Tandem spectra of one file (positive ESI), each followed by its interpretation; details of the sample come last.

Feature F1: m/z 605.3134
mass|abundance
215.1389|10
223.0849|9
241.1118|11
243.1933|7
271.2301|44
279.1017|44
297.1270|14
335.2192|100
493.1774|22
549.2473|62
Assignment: Composition C33H51O6P2+; not identified further. A better scan would help confirm this. Retention 20.2 min.

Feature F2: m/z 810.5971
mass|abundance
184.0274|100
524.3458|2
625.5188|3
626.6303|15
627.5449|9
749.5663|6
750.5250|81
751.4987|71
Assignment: Tentative composition C46H85NO8P+. A better scan would help confirm this. Retention 20.7 min.

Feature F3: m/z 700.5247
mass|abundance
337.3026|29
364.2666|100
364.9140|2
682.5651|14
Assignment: Composition C39H75NO7P+; not identified further. A better scan would help confirm this. Retention 20.3 min.

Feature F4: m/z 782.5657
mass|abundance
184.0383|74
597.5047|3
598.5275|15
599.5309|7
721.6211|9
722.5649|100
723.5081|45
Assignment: Tentative composition C44H81NO8P+. A better scan would help confirm this. Retention 18.9 min.

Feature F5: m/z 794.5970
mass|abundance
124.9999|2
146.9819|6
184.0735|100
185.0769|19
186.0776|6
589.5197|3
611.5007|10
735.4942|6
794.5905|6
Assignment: Tentative composition C46H83NO7P+. What was isolated is the M+2 isotope of that ion. (p = 0.52). Retention 19.7 min.

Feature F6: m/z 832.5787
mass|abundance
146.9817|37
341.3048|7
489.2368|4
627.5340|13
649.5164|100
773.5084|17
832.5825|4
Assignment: A weak lead: PC 38:4, C46H84NO8P, [M+Na]+. (p = 0.50). Retention 20.5 min.
Peaks:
  146.9817 C2H5NaO4P+
  341.3048 C21H41O3+
  773.5084 C43H75NaO8P+ (C3H9N lost)
  832.5825 C46H84NNaO8P+ (precursor)

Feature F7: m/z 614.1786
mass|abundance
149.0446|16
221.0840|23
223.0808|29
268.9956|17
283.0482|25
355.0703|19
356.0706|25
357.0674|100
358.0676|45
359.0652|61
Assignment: By mass alone: 149.0446 C5H9O5+. Retention 20.3 min.

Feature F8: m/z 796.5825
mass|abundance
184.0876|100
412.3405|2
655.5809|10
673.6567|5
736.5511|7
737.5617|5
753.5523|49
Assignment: Tentative composition C45H83NO8P+. Retention 19.6 min.

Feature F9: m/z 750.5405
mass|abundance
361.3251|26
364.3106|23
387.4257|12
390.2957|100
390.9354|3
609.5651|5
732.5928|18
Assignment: Tentative composition C43H77NO7P+. A better scan would help confirm this. Retention 20.1 min.

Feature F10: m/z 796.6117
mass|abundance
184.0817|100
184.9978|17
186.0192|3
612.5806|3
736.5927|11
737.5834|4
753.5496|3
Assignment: Tentative composition C46H85NO7P+. What was isolated is the M+2 isotope of that ion. Retention 19.8 min.

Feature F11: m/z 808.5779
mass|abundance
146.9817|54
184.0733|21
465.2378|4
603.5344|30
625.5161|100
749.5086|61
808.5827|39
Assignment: Tentative composition C44H84NNaO8P+. Class: Glycerophospholipids. (p = 0.64). Retention 20.9 min.
Peaks:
  146.9817 C2H5NaO4P+
  603.5344 C39H71O4+
  749.5086 C41H75NaO8P+ (C3H9N lost)
  808.5827 C44H84NNaO8P+ (precursor)

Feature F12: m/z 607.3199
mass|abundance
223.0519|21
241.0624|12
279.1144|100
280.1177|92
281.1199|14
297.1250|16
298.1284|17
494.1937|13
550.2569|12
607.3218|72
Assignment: Tentative composition C33H51O6P2+. What was isolated is the M+2 isotope of that ion. Retention 20.2 min.

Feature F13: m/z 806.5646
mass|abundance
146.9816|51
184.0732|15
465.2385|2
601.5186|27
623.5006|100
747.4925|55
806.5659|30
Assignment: Likely the lipid PC 36:3 (C44H82NO8P, [M+Na]+). (p = 0.84). Retention 19.0 min.
Peaks:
  146.9816 C2H5NaO4P+
  601.5186 C39H69O4+
  747.4925 C41H73NaO8P+ (C3H9N lost)
  806.5659 C44H82NNaO8P+ (precursor)

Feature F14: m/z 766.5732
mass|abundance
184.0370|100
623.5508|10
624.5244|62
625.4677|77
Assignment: Tentative composition C44H81NO7P+. Class: Glycerophospholipids. (p = 0.78). Retention 18.6 min.
Peaks:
  184.0370 C4H11NO5P+
  623.5508 C39H76O3P+ (C5H5NO4 lost)

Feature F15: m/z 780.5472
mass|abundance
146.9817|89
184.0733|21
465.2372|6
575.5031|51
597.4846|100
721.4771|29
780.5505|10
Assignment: Ion C42H80NNaO8P+, likely [M+Na]+ of C42H80NO8P; structure open. Class: Glycerophospholipids. (p = 0.83). Retention 18.9 min.
Peaks:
  146.9817 C2H5NaO4P+
  465.2372 C23H39NaO6P+
  575.5031 C37H67O4+
  721.4771 C39H71NaO8P+ (C3H9N lost)
  780.5505 C42H80NNaO8P+ (precursor)

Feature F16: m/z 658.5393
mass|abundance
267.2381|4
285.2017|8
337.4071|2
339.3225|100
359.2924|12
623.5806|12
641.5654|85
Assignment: Composition C41H72NO5+; not identified further. A better scan would help confirm this. Retention 21.1 min.

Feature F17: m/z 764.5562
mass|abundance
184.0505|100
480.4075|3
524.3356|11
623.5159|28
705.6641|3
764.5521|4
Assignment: Tentative composition C44H79NO7P+. A better scan would help confirm this. Retention 18.3 min.

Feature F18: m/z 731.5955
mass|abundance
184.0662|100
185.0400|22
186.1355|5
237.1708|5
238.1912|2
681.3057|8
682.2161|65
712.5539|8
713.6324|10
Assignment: Tentative composition C41H82N2O6P+. What was isolated is the M+2 isotope of that ion. Retention 18.4 min.

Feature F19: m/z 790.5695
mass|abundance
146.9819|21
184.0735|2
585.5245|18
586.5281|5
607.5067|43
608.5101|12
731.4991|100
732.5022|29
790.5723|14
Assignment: Ion C44H82NNaO7P+, likely [M+Na]+ of C44H82NO7P; structure open. Class: Glycerophospholipids. (p = 0.73). Retention 19.8 min.
Peaks:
  146.9819 C2H5NaO4P+
  585.5245 C39H69O3+
  731.4991 C41H73NaO7P+ (C3H9N lost)
  790.5723 C44H82NNaO7P+ (precursor)

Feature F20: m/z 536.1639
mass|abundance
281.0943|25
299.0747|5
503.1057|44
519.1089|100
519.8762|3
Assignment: Likely siloxane background ion. A better scan would help confirm this. (p = 0.93). Retention 18.5 min.

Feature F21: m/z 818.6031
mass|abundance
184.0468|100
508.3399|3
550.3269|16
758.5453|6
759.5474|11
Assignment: Tentative composition C48H85NO7P+. A better scan would help confirm this. Retention 20.9 min.

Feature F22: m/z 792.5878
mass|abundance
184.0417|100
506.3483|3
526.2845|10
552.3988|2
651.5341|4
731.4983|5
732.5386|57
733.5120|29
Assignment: Tentative composition C46H83NO7P+. Some main peaks are unassigned, so the spectrum may be mixed. Retention 19.7 min.

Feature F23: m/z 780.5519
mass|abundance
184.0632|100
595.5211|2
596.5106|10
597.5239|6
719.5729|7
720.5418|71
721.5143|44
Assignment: Tentative composition C44H79NO8P+. Retention 17.6 min.

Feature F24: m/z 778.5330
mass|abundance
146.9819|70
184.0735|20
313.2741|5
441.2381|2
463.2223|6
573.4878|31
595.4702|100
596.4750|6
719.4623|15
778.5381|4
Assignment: Tentative composition C42H78NNaO8P+. Class: Glycerophospholipids. (p = 0.51). Retention 17.8 min.
Peaks:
  146.9819 C2H5NaO4P+
  313.2741 C19H37O3+
  463.2223 C23H37NaO6P+
  573.4878 C37H65O4+
  719.4623 C39H69NaO8P+ (C3H9N lost)
  778.5381 C42H78NNaO8P+ (precursor)

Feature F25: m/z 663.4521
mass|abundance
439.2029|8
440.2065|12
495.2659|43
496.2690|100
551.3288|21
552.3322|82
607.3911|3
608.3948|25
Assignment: Likely Tris(2,4-di-tert-butylphenyl)phosphate, CC(C)(C)c1ccc(OP(=O)(Oc2ccc(C(C)(C)C)cc2C(C)(C)C)Oc2ccc(C(C)(C)C)cc2C(C)(C)C)c(C(C)(C)C)c1 (C42H63O4P, [M+H]+). Retention 20.9 min.

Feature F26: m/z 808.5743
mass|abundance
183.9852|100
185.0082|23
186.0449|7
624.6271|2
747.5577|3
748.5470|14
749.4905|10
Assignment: Tentative composition C46H81NO8P+. What was isolated is the M+2 isotope of that ion. Retention 17.5 min.

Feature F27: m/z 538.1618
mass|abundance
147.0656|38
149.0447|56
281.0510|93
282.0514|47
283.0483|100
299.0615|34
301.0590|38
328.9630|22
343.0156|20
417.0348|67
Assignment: By mass alone: 149.0447 C5H9O5+, 147.0656 C6H11O4+. Retention 18.5 min.

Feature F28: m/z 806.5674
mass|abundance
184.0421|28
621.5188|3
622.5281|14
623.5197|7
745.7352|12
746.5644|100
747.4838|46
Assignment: Tentative composition C46H81NO8P+. A better scan would help confirm this. Retention 18.4 min.

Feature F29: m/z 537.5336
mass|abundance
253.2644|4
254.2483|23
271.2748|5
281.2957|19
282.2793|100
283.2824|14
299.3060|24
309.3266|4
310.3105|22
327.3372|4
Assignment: Tentatively N-[2-(hexadecanoylamino)ethyl]hexadecanamide, CCCCCCCCCCCCCCCC(=O)NCCNC(=O)CCCCCCCCCCCCCCC or a related isomer (C34H68N2O2, [M+H]+). Class: Fatty Acyls. (p = 0.57). Retention 21.2 min.
Peaks:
  253.2644 C16H33N2+
  254.2483 C16H32NO+
  271.2748 C16H35N2O+
  281.2957 C18H37N2+
  282.2793 C18H36NO+
  299.3060 C18H39N2O+
  309.3266 C20H41N2+
  310.3105 C20H40NO+
  327.3372 C20H43N2O+
Chance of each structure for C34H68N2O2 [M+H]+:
  N-[2-(hexadecanoylamino)ethyl]hexadecanamide, CCCCCCCCCCCCCCCC(=O)NCCNC(=O)CCCCCCCCCCCCCCC, p=0.57
  CCCCCCCCCCCCCCCCCC(=O)NCCNC(=O)CCCCCCCCCCCCC (in silico), p=0.04
  something else, p=0.39

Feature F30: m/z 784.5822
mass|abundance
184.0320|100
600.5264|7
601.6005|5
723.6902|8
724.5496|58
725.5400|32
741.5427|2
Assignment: A weak lead: PC 36:3, C44H82NO8P, [M+H]+. A better scan would help confirm this. (p = 0.67). Retention 20.1 min.

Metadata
Species: Homo sapiens
Extract: modified Folch chloroform/methanol
Method: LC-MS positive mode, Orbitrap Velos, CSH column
Material: plasma
Project: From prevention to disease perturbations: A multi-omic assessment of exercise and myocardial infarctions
